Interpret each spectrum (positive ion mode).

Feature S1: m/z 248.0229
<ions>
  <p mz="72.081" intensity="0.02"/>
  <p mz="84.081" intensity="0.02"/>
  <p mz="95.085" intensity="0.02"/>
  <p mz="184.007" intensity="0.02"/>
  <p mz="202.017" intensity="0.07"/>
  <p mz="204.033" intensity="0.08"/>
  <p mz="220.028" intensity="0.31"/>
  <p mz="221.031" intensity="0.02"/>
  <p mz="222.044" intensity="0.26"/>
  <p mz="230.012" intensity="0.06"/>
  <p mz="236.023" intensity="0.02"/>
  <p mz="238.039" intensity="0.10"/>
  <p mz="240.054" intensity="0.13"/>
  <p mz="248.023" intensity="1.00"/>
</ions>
Likely calcium adduct ion: CaC10H10NO4+. Eluted at 144 s.

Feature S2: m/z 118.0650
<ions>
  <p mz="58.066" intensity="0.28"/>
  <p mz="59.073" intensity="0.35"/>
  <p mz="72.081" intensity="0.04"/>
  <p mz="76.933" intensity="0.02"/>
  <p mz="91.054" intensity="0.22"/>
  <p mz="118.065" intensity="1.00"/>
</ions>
Composition C8H8N+; not identified further. Eluted at 144 s.

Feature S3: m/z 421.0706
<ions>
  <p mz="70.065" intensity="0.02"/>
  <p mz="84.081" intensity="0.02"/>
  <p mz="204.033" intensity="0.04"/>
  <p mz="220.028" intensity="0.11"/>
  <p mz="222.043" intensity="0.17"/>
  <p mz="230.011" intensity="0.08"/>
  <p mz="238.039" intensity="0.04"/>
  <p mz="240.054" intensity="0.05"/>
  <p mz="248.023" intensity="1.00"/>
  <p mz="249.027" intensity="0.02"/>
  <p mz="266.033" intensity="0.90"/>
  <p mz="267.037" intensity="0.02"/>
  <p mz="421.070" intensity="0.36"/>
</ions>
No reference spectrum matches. Formula candidates: C18H17N2O8S+ (96% of fragment height). Eluted at 144 s.

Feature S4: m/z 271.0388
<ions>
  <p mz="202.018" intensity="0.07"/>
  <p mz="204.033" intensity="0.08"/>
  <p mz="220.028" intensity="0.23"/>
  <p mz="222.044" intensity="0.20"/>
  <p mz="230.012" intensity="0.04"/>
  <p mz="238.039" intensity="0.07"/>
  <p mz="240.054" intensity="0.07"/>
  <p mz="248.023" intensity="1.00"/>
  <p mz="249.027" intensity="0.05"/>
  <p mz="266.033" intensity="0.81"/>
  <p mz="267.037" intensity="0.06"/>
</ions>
Likely metal adduct ion. Eluted at 145 s.

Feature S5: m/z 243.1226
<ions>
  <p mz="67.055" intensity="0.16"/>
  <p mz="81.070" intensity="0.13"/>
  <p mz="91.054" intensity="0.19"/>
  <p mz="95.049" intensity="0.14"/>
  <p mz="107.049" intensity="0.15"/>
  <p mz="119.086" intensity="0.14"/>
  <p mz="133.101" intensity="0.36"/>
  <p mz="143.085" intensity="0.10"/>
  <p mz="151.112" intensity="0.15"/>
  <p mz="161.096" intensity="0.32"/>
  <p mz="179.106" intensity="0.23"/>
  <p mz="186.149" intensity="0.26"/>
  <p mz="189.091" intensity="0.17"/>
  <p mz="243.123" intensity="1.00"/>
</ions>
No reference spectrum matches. No formula scored well. Mass differences fit 3 H2O to 189.091, CH2O2 + H2O to 179.106, C6H10O5 to 81.070. Fragments with one fitting formula: 151.112 C10H15O+, 133.101 C10H13+, 119.086 C9H11+, 107.049 C7H7O+, 95.049 C6H7O+, 91.054 C7H7+, 81.070 C6H9+, 67.055 C5H7+. Possible markers: 91.054 (benzyl or tropylium). Eluted at 145 s.

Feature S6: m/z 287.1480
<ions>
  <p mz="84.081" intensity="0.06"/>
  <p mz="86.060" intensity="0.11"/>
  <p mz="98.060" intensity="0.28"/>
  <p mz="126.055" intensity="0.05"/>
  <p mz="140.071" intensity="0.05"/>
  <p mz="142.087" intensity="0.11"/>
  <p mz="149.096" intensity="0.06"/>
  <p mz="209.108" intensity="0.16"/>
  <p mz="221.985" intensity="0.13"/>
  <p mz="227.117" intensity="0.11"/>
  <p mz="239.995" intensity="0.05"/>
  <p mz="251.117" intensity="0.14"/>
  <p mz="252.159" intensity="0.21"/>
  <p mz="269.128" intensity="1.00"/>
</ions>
Composition C13H20N4NaO2+; not identified further. This ion alone may not settle the call. Some main peaks are unassigned, so the spectrum may be mixed. Eluted at 146 s.

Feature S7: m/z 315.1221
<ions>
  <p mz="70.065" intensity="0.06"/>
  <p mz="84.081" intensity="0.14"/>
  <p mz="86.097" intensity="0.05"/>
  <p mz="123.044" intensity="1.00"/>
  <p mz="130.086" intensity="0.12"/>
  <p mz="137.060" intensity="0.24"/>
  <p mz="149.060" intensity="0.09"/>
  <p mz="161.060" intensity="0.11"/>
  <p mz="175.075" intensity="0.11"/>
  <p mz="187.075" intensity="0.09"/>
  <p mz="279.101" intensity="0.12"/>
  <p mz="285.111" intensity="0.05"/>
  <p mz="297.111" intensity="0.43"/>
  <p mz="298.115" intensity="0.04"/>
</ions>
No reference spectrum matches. Formula candidates: C13H20ClN4O3+ (94% of fragment height). Mass differences fit H2O to 297.111, 2 H2O to 279.101. Fragments with one fitting formula: 130.086 C6H12NO2+, 123.044 C7H7O2+, 84.081 C5H10N+, 70.065 C4H8N+. Eluted at 146 s.

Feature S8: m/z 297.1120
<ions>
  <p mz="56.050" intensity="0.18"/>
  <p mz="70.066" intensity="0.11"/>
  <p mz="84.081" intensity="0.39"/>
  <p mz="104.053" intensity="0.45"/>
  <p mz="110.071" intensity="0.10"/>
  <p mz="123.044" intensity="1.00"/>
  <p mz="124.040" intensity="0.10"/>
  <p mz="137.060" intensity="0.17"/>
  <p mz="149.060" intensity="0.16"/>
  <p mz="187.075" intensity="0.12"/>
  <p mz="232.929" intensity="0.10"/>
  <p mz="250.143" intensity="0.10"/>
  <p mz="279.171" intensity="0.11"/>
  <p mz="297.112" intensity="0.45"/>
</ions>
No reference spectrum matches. No formula scored well. Fragments with one fitting formula: 137.060 C8H9O2+, 123.044 C7H7O2+, 110.071 C5H8N3+, 84.081 C5H10N+, 70.066 C4H8N+, 56.050 C3H6N+. Possible markers: 84.081 (lysine or pipecolate immonium). Eluted at 147 s.

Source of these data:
Organism or sample type: Mus musculus
MS platform: Q Exactive
Sample: sleep: sleep deprivation; material: stool; treatment: BBS (control); method: C18 reverse phase, positive mode, Q Exactive; extract: methanol-water (1:1); time: pre sleep deprivation; strain: C57BL/6N; latitude and longitude as deposited: 42.06 N, 87.67 W
Dataset: ONR Primary - Stool
MassIVE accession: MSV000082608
